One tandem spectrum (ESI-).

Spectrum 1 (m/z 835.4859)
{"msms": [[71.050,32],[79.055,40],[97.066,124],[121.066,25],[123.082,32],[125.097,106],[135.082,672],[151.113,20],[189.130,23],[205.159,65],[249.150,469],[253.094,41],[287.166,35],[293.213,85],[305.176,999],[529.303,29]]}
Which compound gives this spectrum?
Ion C45H71O14-, likely [M+HCOO]- of C44H70O12; structure open. Energy setting: 27.5.
Ranked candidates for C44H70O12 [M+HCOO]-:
Arenicolide B, CCCC(O)C(OC)C1OC1(C)C(O)CC=CC1OC(=O)C=CC=CC(O)C(O)C=CC(C)=CC(C)CCCC(OC)C(O)C=CC(C)=CC(C)C(O)C1OC (0.17)
other (0.83)
Peak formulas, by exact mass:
m/z 79.055 C6H7-
m/z 97.066 C6H9O-
m/z 125.097 C8H13O-
m/z 135.082 C9H11O-
m/z 205.159 C14H21O-
m/z 249.150 C15H21O3-
m/z 253.094 C9H17O8-
m/z 293.213 C18H29O3-
m/z 305.176 C18H25O4-

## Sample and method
Organism listed for the study: Coptis chinensis
Mass spectrometer: Q Exactive
Dataset: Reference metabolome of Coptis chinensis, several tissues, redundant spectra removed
